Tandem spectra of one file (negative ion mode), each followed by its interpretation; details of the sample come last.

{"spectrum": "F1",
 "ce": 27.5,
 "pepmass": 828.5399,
 "msms": [[279.233,1.00,"C18H31O2-"],[291.197,0.87,"C18H27O3-"],[504.310,0.32,"C25H47NO7P-"],[185.118,0.24,"C10H17O3-"],[171.102,0.23,"C9H15O3-"],[78.958,0.12],[125.096,0.11],[121.101,0.11],[119.086,0.08],[273.186,0.08,"C18H25O2-"]]}
ID: Tentative composition C44H79NO11P-. Confidence 0.76.

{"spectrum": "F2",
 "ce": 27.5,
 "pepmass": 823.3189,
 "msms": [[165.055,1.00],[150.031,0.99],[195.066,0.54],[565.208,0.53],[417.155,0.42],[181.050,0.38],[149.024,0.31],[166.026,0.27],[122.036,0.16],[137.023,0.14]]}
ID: Fragments with one fitting formula: 166.026 C6H4N3O3-, 150.031 C6H4N3O2-, 122.036 C5H4N3O-.

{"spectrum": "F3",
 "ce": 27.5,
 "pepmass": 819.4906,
 "msms": [[289.181,1.00,"C18H25O3-"],[293.212,0.79,"C18H29O3-"],[253.093,0.16,"C9H17O8-"],[195.138,0.09,"C12H19O2-"],[109.065,0.08],[61.987,0.07],[290.184,0.07],[59.012,0.05],[223.134,0.05,"C13H19O3-"],[307.192,0.05,"C18H27O4-"]]}
ID: Tentative composition C45H71O13-. Confidence 0.58.

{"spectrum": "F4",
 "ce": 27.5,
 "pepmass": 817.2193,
 "msms": [[447.093,1.00,"C21H19O11-"],[300.027,0.57,"C15H8O7-•"],[301.035,0.43,"C15H9O7-"],[271.025,0.28],[255.030,0.16],[448.096,0.12],[151.003,0.11],[243.029,0.05,"C13H7O5-"],[178.998,0.05],[163.003,0.03]]}
ID: Likely formula C36H38O18 ([M+CH3COO]-, ion C38H41O20-). Confidence 0.74.

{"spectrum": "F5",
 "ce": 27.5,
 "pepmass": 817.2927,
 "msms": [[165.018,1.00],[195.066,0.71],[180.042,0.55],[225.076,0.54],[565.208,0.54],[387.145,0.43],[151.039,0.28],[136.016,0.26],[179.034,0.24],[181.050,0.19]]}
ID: No confident match or formula.

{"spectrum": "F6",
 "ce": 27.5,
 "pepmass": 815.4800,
 "msms": [[211.133,1.00,"C12H19O3-"],[293.212,0.63,"C18H29O3-"],[253.093,0.14,"C9H17O8-"],[59.013,0.10],[447.223,0.09,"C21H35O10-"],[61.987,0.07],[183.139,0.07,"C11H19O2-"],[294.216,0.06],[195.139,0.05,"C12H19O2-"],[212.136,0.05]]}
ID: Tentative composition C42H71O15-. Confidence 0.64.

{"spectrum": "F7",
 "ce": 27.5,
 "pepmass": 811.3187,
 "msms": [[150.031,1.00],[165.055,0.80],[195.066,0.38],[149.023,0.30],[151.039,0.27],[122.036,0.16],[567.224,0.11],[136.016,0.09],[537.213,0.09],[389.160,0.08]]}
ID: Fragments with one fitting formula: 150.031 C6H4N3O2-, 122.036 C5H4N3O-.

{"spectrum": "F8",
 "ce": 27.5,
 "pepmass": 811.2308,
 "msms": [[315.124,1.00,"C18H19O5-"],[269.082,0.26,"C16H13O4-"],[285.077,0.24,"C16H13O5-"],[300.100,0.21,"C17H16O5-•"],[519.187,0.12,"C26H31O11-"],[316.127,0.10],[270.053,0.09],[459.166,0.08,"C24H27O9-"],[125.023,0.07],[149.023,0.04]]}
ID: Tentative composition C36H43O21-. Confidence 0.61.

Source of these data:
Species named by the depositors: Indigofera bungeana
Instrument: Q Exactive
Title: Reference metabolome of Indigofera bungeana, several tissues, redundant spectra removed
